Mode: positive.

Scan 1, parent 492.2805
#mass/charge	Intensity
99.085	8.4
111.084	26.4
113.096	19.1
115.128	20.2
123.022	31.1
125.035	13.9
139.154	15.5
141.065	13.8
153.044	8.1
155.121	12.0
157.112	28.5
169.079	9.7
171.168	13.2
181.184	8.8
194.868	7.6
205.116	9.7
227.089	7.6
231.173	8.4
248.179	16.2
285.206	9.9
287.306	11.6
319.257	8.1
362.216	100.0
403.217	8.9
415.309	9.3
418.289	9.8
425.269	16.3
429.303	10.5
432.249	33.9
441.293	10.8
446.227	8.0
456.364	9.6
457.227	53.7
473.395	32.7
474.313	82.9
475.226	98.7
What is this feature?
Tentative composition C23H42NO10+. A better scan would help confirm this. Much of the strong signal is not assigned to this ion. Eluted at 126 s.

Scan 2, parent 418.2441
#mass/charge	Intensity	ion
113.060	3.4
123.089	8.2
125.141	3.2
251.227	4.1
275.203	3.1
291.119	3.1
293.321	5.5
319.316	4.2
331.262	6.5
345.248	4.0
357.359	4.3
359.082	12.2
361.369	9.3
363.239	24.2	C19H31N4O3+ (C2HNO lost)
373.280	8.0
375.319	4.4
377.386	6.8
383.313	13.0
401.219	100.0	C21H29N4O4+ (NH3 lost)
402.262	17.1
What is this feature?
Tentative composition C21H32N5O4+. (p = 0.63). Eluted at 476 s.

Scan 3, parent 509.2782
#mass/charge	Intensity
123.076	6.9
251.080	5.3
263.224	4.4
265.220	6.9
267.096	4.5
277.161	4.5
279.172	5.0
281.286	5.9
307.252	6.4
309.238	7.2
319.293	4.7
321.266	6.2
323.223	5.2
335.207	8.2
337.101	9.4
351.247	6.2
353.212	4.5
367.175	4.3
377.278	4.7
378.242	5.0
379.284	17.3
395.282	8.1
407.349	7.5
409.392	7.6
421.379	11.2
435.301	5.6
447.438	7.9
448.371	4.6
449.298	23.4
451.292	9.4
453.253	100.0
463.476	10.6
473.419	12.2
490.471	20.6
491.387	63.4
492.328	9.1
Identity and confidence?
Composition C29H43NaO4P+; not identified further. This ion alone may not settle the call. Eluted at 314 s.

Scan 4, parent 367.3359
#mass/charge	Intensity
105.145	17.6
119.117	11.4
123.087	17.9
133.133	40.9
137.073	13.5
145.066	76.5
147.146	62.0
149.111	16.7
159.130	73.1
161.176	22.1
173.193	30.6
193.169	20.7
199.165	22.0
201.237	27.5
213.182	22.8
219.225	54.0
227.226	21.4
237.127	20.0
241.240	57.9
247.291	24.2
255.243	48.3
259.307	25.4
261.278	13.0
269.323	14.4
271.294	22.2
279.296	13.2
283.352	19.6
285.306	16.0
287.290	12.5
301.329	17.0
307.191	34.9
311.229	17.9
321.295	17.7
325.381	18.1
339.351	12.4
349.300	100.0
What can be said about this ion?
Precursor loses C2H6O to 321.295. Low-mass fragments fit 161.176 C7H21N4+. Eluted at 1548 s.

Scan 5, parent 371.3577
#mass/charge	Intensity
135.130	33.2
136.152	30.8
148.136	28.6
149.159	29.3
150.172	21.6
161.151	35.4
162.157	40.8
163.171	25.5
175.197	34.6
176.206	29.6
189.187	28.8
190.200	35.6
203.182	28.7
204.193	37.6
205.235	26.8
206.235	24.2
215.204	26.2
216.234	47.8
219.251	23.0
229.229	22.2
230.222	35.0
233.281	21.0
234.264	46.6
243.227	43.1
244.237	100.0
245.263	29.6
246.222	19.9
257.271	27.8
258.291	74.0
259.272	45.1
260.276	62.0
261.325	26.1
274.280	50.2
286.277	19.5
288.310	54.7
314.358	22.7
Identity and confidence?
Tentative composition C27H45+. The selected precursor is its M+2 isotope peak. Eluted at 1767 s.

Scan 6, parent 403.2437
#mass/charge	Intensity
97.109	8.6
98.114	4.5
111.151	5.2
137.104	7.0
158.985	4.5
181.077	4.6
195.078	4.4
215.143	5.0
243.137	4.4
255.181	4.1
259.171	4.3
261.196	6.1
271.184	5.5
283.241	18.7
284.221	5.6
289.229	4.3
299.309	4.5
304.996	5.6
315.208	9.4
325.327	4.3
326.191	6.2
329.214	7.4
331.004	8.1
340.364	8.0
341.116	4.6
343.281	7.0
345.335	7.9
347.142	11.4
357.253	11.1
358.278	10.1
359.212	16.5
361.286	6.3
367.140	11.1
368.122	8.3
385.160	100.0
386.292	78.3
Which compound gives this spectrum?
Tentative composition C19H35N2O7+. This ion alone may not settle the call. Much of the strong signal is not assigned to this ion. Eluted at 131 s.

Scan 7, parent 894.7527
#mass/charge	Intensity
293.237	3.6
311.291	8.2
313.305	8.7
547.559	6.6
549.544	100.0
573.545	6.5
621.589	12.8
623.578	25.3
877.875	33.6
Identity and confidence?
Tentative composition C57H100NO6+. Eluted at 1627 s.

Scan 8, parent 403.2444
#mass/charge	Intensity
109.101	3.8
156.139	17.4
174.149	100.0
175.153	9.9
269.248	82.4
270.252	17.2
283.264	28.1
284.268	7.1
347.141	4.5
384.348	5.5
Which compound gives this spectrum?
Low-mass fragments fit 174.149 C9H20NO2+, 156.139 C9H18NO+. Eluted at 629 s.

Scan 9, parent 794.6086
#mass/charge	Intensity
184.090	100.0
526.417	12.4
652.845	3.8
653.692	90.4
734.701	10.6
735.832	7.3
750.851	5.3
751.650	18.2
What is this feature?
Tentative composition C46H85NO7P+. A better scan would help confirm this. Much of the strong signal is not assigned to this ion. Eluted at 1304 s.

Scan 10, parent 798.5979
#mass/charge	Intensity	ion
184.074	100.0	C5H15NO4P+
657.582	53.4	C43H77O4+
739.548	4.8
Which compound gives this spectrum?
Tentative composition C45H85NO8P+. (p = 0.81). Eluted at 1387 s.

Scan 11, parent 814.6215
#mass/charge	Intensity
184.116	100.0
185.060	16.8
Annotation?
Tentative composition C46H87NO8P+. The selected precursor is its M+2 isotope peak. Eluted at 1273 s.

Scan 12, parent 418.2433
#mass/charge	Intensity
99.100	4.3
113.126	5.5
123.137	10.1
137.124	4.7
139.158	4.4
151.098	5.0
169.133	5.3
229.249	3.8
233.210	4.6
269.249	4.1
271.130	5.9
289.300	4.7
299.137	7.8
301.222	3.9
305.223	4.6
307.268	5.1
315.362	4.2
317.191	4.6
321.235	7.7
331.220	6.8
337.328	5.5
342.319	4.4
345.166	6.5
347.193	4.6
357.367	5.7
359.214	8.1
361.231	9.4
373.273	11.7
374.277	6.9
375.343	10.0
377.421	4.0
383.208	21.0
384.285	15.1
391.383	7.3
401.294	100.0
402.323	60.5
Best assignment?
Precursor loses H2O + NH3 to 383.208. Low-mass fragments fit 151.098 C7H11N4+. Eluted at 46 s.

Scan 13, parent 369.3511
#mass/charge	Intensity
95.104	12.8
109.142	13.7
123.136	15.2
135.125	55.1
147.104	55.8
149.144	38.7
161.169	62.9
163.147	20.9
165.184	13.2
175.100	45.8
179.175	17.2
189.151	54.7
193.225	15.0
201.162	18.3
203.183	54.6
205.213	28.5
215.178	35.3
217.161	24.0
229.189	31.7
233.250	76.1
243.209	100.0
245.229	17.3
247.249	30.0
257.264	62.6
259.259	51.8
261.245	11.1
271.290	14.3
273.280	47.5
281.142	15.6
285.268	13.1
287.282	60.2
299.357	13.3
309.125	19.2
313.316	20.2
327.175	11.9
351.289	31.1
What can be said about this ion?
Composition C27H45+; not identified further. A better scan would help confirm this. Much of the strong signal is not assigned to this ion. Eluted at 1534 s.

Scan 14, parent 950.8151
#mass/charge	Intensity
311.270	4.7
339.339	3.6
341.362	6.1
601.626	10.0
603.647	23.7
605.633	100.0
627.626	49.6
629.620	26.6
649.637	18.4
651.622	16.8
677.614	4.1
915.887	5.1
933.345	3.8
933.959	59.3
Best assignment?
Tentative composition C61H108NO6+. Eluted at 1682 s.

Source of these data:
Sample origin: Homo sapiens
Mass spectrometer: LTQ Orbitrap Velos
Preparation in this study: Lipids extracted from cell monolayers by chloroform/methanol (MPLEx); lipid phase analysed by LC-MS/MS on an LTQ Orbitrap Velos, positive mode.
This injection: method: lipidomics LC-MS/MS positive mode, LTQ Orbitrap Velos; treatment: mock infection (no virus); time: 24 h; extract: chloroform/methanol lipid phase (MPLEx); material: hepatocarcinoma cell line cells
Project: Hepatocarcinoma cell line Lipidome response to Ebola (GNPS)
Keywords: omics, lipidomics, Ebola
